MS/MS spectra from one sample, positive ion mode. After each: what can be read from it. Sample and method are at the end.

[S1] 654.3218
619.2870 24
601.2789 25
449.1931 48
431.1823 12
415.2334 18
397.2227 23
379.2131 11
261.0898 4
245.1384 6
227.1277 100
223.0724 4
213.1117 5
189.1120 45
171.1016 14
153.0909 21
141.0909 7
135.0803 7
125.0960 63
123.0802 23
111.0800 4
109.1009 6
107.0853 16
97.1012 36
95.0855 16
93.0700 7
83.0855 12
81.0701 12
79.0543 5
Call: Fragments with one fitting formula: 171.1016 C9H15O3+, 141.0909 C8H13O2+, 135.0803 C9H11O+, 125.0960 C8H13O+, 123.0802 C8H11O+, 109.1009 C8H13+, 107.0853 C8H11+, 97.1012 C7H13+, 95.0855 C7H11+, 93.0700 C7H9+, 83.0855 C6H11+, 81.0701 C6H9+, 79.0543 C6H7+. tR 5.4 min.

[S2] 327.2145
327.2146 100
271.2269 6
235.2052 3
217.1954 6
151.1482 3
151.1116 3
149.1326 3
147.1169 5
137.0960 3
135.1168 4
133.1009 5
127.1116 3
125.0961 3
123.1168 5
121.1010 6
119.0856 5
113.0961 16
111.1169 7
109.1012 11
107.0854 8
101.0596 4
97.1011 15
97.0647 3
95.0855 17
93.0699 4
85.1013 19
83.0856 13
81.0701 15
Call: Candidate ion formulas, none certain: C16H32NaO5+ 0.09. Fragments with one fitting formula: 151.1482 C11H19+, 151.1116 C10H15O+, 149.1326 C11H17+, 147.1169 C11H15+, 135.1168 C10H15+, 133.1009 C10H13+, 127.1116 C8H15O+, 125.0961 C8H13O+, 123.1168 C9H15+, 121.1010 C9H13+, 119.0856 C9H11+, 113.0961 C7H13O+, 111.1169 C8H15+, 109.1012 C8H13+, 107.0854 C8H11+, 101.0596 C5H9O2+, 97.1011 C7H13+, 97.0647 C6H9O+, 95.0855 C7H11+, 93.0699 C7H9+, 85.1013 C6H13+, 83.0856 C6H11+, 81.0701 C6H9+. tR 5.6 min.

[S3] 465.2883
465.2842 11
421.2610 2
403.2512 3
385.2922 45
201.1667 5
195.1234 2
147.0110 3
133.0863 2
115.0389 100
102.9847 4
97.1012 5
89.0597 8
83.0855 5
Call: Fragments with one fitting formula: 115.0389 C5H7O3+, 97.1012 C7H13+, 89.0597 C4H9O2+, 83.0855 C6H11+. tR 6.0 min.

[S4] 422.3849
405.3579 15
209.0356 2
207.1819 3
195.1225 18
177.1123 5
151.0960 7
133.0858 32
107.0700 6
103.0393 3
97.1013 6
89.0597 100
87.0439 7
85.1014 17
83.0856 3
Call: Tentatively 2-[2-[2-(2-pentadecoxyethoxy)ethoxy]ethoxy]ethanol, CCCCCCCCCCCCCCCOCCOCCOCCOCCO or a related isomer (C23H48O5, [M+NH4]+). Class: Organooxygen compounds. (p = 0.52). tR 7.3 min.
Assigned peaks: 85.1014 C6H13+; 87.0439 C4H7O2+; 97.1013 C7H13+; 107.0700 C4H11O3+; 151.0960 C6H15O4+; 195.1225 C8H19O5+; 405.3579 C23H49O5+ (NH3 lost)
Chance of each structure for C23H48O5 [M+NH4]+: 2-[2-[2-(2-pentadecoxyethoxy)ethoxy]ethoxy]ethanol, CCCCCCCCCCCCCCCOCCOCCOCCOCCO: 0.52; not listed: 0.48

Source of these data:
Source given for the study: Homo sapiens
Mass spectrometer: Q Exactive
Setting: house
Extract: ethanol
Material: surface swab
Title: Homechem LCMS data
